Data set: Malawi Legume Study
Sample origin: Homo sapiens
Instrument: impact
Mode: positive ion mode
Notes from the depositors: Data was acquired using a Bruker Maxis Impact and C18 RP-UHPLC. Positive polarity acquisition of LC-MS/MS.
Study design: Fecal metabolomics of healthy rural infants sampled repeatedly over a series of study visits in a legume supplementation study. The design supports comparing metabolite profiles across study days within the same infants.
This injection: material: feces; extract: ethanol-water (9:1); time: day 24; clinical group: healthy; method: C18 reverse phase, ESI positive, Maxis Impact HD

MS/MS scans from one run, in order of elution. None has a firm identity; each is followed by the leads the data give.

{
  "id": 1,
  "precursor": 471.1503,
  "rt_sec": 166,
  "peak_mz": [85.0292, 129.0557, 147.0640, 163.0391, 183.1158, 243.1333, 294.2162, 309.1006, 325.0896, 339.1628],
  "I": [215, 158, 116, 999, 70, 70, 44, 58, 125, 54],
  "assignment": ["C4H5O2+", "C6H9O3+", "", "C9H7O3+", "", "", "", "", "", ""]
}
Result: Ion C21H27O12+, likely [M+H]+ of C21H26O12; structure open. (p = 0.78)

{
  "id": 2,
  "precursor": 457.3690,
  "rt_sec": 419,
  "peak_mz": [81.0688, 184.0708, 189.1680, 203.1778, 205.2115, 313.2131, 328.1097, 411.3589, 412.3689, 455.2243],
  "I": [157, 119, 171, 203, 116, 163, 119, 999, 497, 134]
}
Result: Ion formula C30H49O3+; adduct and structure open. This scan alone may not settle the call.

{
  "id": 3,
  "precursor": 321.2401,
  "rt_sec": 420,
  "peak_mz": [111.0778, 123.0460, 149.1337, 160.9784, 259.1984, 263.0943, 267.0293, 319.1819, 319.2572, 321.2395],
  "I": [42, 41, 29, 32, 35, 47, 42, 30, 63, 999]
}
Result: Ion formula C18H34NaO3+; adduct and structure open. This ion alone may not settle the call.
